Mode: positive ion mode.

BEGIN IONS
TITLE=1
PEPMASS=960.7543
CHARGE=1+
83.0861 65 C6H11+
85.1017 307 C6H13+
87.0445 117 C4H7O2+
89.0602 999 C4H9O2+
97.1015 77 C7H13+
99.1172 44 C7H15+
111.1171 40 C8H15+
117.0912 171 C6H13O2+
131.1067 156 C7H15O2+
133.0859 123
175.1329 47 C9H19O3+
177.1121 108
229.2164 72 C14H29O2+
257.2469 113 C16H33O2+
285.2787 52 C18H37O2+
287.2587 54 C17H35O3+
311.2939 108 C20H39O2+
END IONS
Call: Likely formula C50H102O15 ([M+NH4]+, ion C50H106NO15+). Likely class: Organooxygen compounds. Elutes at 6.4 min.
Candidates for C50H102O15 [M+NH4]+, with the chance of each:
  CCCCCCCCCCCCOCCOCCOCCOCCOCCOCCOCCOCCOCCOCCOCCOCCOCCOCCOCCCCCCCCCC (in silico) (0.09)
  CCCCCCCCCCCOCCOCCOCCOCCOCCOCCOCCOCCOCCOCCOCCOCCOCCOCCOCCCCCCCCCCC (0.03)
  other (0.88)

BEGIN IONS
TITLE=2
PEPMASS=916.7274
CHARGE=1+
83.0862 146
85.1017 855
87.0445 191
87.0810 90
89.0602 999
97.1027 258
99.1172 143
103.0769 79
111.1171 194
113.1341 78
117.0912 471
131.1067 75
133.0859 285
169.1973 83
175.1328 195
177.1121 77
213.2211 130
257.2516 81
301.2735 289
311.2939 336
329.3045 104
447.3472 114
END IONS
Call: Fragments with one fitting formula: 111.1171 C8H15+, 99.1172 C7H15+, 89.0602 C4H9O2+, 87.0810 C5H11O+, 87.0445 C4H7O2+, 85.1017 C6H13+, 83.0862 C6H11+. Commonly read as 89.0602 (polyethylene glycol unit), though other structures fit. Formula: undetermined. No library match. Elutes at 6.4 min.

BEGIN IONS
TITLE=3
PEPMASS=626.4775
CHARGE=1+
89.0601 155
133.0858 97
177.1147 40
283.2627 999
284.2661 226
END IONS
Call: Fragments with one fitting formula: 89.0601 C4H9O2+. Commonly read as 89.0601 (polyethylene glycol unit), though other structures fit. Formula candidates: C39H64NO5+ 0.38. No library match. Elutes at 6.5 min.

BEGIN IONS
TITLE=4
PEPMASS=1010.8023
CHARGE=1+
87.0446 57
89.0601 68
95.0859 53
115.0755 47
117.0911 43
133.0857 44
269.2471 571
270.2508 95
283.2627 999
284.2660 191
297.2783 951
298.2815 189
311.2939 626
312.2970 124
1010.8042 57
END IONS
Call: Fragments with one fitting formula: 95.0859 C7H11+, 89.0601 C4H9O2+, 87.0446 C4H7O2+. Formula: undetermined. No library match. Elutes at 6.5 min.

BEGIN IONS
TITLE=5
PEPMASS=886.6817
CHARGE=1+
89.0602 207 C4H9O2+
98.9845 76
133.0859 125
367.3567 999 C24H47O2+
368.3599 278
END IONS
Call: Likely formula C46H92O14 ([M+NH4]+, ion C46H96NO14+). Elutes at 6.6 min.
Candidates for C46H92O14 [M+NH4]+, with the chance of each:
  CCCCCCCCCCCCCCCCCCCCCC(=O)OCCOCCOCCOCCOCCOCCOCCOCCOCCOCCOCCOCCO (in silico) (0.19)
  other (0.81)

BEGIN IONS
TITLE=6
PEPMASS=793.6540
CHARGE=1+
87.0446 8 C4H7O2+
89.0601 7
101.0600 17 C5H9O2+
115.0769 6
117.0911 15 C6H13O2+
175.1329 6 C9H19O3+
227.2001 7 C14H27O2+
255.2315 15 C16H31O2+
283.2625 21 C18H35O2+
284.2660 7
311.2941 10 C20H39O2+
312.2975 6
509.3822 8 C30H53O6+
793.6519 999 C48H89O8+ (precursor)
END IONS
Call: Ion formula probably C48H89O8+. Elutes at 6.6 min.

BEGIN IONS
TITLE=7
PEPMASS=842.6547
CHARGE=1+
89.0602 191
98.9846 145
133.0860 125
367.3568 999 C24H47O2+
368.3601 280
END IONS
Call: Likely formula C44H88O13 ([M+NH4]+, ion C44H92NO13+). Elutes at 6.6 min.

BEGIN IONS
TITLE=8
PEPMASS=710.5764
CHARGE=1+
89.0602 116
133.0859 75
367.3566 999 C24H47O2+
368.3599 300
END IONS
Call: [M+NH4]+ of C38H76O10; a weak lead is CCCCCCCCCCCCCCCCCCCCCC(=O)OCCOCCOCCOCCOCCOCCOCCOCCO or something close to it. Likely class: Fatty Acyls. Elutes at 6.6 min.
Candidates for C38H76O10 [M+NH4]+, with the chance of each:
  CCCCCCCCCCCCCCCCCCCCCC(=O)OCCOCCOCCOCCOCCOCCOCCOCCO (0.70)
  other (0.30)

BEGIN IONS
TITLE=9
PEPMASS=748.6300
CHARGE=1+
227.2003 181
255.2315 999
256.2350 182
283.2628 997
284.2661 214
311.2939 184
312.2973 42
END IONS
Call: Formula candidates: C42H86NO9+ 0.30. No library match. Elutes at 6.7 min.

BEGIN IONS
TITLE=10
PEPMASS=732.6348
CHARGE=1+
255.2316 164 C16H31O2+
283.2628 999 C18H35O2+
284.2662 207
311.2939 171 C20H39O2+
END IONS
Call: Ion formula probably C42H86NO8+. Elutes at 6.7 min.
Candidates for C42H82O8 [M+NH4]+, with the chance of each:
  CCCCCCCCCCCCCCCC(=O)OCCOCCOCCOCCOCCOC(=O)CCCCCCCCCCCCCCC (0.30)
  CCCCCCCCCCCCCCCCCC(=O)OCCOCCOCCOCCOCCOC(=O)CCCCCCCCCCCCC (in silico) (0.03)
  other (0.67)

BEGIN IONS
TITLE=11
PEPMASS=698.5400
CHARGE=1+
89.0602 141 C4H9O2+
101.0601 41 C5H9O2+
133.0859 85
311.2940 999 C20H39O2+
312.2974 220
END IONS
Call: [M+NH4]+ of C36H72O11; probably CCCCCCCCCCCCCCCCCC(=O)OCCOCCOCCOCCOCCOCCOCCOCCOCCO or a near isomer. Likely class: Fatty Acyls. Elutes at 6.7 min.
Candidates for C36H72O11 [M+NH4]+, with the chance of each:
  CCCCCCCCCCCCCCCCCC(=O)OCCOCCOCCOCCOCCOCCOCCOCCOCCO (0.73)
  other (0.27)

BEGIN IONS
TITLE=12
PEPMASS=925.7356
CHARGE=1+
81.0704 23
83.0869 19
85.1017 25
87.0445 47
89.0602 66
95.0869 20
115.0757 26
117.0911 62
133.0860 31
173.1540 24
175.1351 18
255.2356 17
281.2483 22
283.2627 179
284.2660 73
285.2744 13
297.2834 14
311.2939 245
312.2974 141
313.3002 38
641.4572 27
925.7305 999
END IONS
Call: Fragments with one fitting formula: 89.0602 C4H9O2+, 87.0445 C4H7O2+, 85.1017 C6H13+, 81.0704 C6H9+. Commonly read as 89.0602 (polyethylene glycol unit), though other structures fit. Formula: undetermined. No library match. Elutes at 6.7 min.

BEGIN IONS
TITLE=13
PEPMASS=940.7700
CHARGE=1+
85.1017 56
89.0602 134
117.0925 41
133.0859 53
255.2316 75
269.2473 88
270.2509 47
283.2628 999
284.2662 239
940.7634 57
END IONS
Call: Fragments with one fitting formula: 89.0602 C4H9O2+, 85.1017 C6H13+. Formula: undetermined. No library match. Elutes at 6.8 min.

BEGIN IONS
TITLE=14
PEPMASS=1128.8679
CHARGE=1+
255.2315 108 C16H31O2+
283.2628 999 C18H35O2+
284.2661 184
311.2939 110 C20H39O2+
END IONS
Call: Ion formula probably C60H122NO17+. Elutes at 7.1 min.
Candidates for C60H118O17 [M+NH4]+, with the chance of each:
  CCCCCCCCCCCCCCCC(=O)OCCOCCOCCOCCOCCOCCOCCOCCOCCOCCOCCOCCOCCOCCOC(=O)CCCCCCCCCCCCCCC (in silico) (0.14)
  other (0.86)

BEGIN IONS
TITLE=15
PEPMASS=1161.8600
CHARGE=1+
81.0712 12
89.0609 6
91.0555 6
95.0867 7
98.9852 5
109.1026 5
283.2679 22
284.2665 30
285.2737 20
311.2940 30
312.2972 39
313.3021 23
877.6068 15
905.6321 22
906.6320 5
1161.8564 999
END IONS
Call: Fragments with one fitting formula: 95.0867 C7H11+, 89.0609 C4H9O2+. Commonly read as 89.0609 (polyethylene glycol unit), though other structures fit. Formula: undetermined. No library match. Elutes at 7.1 min.

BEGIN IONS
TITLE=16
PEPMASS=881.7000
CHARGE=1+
87.0445 32 C4H7O2+
89.0602 13
98.9845 14
99.0818 7
101.0601 12 C5H9O2+
101.0974 7 C6H13O+
115.0754 15 C6H11O2+
115.1120 18 C7H15O+
117.0912 47 C6H13O2+
133.0874 7
173.1534 33 C10H21O2+
175.1326 16 C9H19O3+
183.1738 15 C12H23O+
231.1983 8
233.1781 10
283.2627 11 C18H35O2+
311.2937 44 C20H39O2+
312.2975 17
447.3523 6
597.4333 22 C32H62NaO8+
598.4480 6
881.7042 999 C50H98NaO10+ (precursor)
END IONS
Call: Ion formula probably C50H98NaO10+. Elutes at 7.3 min.
Candidates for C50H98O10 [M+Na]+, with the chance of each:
  CCCCCCCCCCCCCCCCCC(=O)OCCOCCOCCOCCOCCOCCOCCOC(=O)CCCCCCCCCCCCCCCCC (0.45)
  CCCCCCCCCCCCCCCCCC(=O)OCC(COCCOCCOCCOCCOCCOC)OC(=O)CCCCCCCCCCCCCCCCC (0.04)
  other (0.51)

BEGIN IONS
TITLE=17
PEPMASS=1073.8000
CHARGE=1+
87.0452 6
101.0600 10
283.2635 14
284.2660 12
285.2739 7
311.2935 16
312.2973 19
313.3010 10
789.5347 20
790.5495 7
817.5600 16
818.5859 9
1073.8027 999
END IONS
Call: [M+Na]+ of C58H114O15; a weak lead is CCCCCCCCCCCCCCCCCC(=O)OCCOCCOCCOCCOCCOCCOCCOCCOCCOCCOCCOCCOC(=O)CCCCCCCCCCCCCCC or something close to it. Elutes at 7.4 min.

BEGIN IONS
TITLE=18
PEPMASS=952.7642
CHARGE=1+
255.2315 103 C16H31O2+
283.2628 999 C18H35O2+
284.2661 192
311.2939 109 C20H39O2+
END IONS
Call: Likely formula C52H102O13 ([M+NH4]+, ion C52H106NO13+). Likely class: Glycerolipids. Elutes at 7.5 min.
Candidates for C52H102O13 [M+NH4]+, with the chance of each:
  CCCCCCCCCCCCCCCC(=O)OCCOCCOCCOCCOCCOCCOCCOCCOCCOCCOC(=O)CCCCCCCCCCCCCCC (0.45)
  CCCCCCCCCCCCCCCCCC(=O)OCCOCCOCCOCCOCCOCCOCCOCCOCCOCCOC(=O)CCCCCCCCCCCCC (in silico) (0.06)
  other (0.49)

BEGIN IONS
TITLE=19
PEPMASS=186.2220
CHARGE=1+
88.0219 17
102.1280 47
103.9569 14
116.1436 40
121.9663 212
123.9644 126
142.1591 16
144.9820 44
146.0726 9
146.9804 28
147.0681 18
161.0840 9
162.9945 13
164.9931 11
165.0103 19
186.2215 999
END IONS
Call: Ion formula probably C12H28N+. Possibly formed in the source. Elutes at 7.6 min.

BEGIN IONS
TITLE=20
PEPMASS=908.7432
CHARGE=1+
255.2316 100 C16H31O2+
283.2628 999 C18H35O2+
284.2662 198
311.2940 113 C20H39O2+
END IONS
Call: Likely formula C50H98O12 ([M+NH4]+, ion C50H102NO12+). Elutes at 7.6 min.
Candidates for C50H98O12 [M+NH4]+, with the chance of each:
  CCCCCCCCCCCCCCCC(=O)OCCOCCOCCOCCOCCOCCOCCOCCOCCOC(=O)CCCCCCCCCCCCCCC (0.38)
  other (0.62)

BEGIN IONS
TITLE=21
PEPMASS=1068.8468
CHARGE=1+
283.2628 999 C18H35O2+
284.2661 176
311.2940 972 C20H39O2+
312.2973 208
1068.8500 42 C58H118NO15+ (precursor)
END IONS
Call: [M+NH4]+ of C58H114O15; probably CCCCCCCCCCCCCCCCCC(=O)OCCOCCOCCOCCOCCOCCOCCOCCOCCOCCOCCOCCOC(=O)CCCCCCCCCCCCCCC or a near isomer. Elutes at 7.6 min.
Candidates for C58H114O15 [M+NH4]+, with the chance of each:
  CCCCCCCCCCCCCCCCCC(=O)OCCOCCOCCOCCOCCOCCOCCOCCOCCOCCOCCOCCOC(=O)CCCCCCCCCCCCCCC (0.74)
  other (0.26)

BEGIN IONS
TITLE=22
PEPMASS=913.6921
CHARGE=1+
87.0444 17 C4H7O2+
115.0754 17 C6H11O2+
117.0912 16 C6H13O2+
124.9377 24
255.2319 11 C16H31O2+
283.2633 14 C18H35O2+
284.2662 12
311.1352 19 C12H23O9+
479.3230 213 C24H47O9+
480.3261 65
657.4539 25 C34H66NaO10+
658.4596 9
913.6940 999 C50H98NaO12+ (precursor)
END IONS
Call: Likely formula C50H98O12 ([M+Na]+, ion C50H98NaO12+). Another ion of the same compound would help confirm this. Elutes at 7.6 min.

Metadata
Source: Homo sapiens
Instrument: Q Exactive
Preparation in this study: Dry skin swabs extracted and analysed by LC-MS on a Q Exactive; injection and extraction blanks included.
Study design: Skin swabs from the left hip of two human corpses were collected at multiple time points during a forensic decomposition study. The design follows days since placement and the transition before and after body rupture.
Material: skin swab, left hip (dry swab)
Time: 4 days since placement
Clinical group: pre rupture
Title: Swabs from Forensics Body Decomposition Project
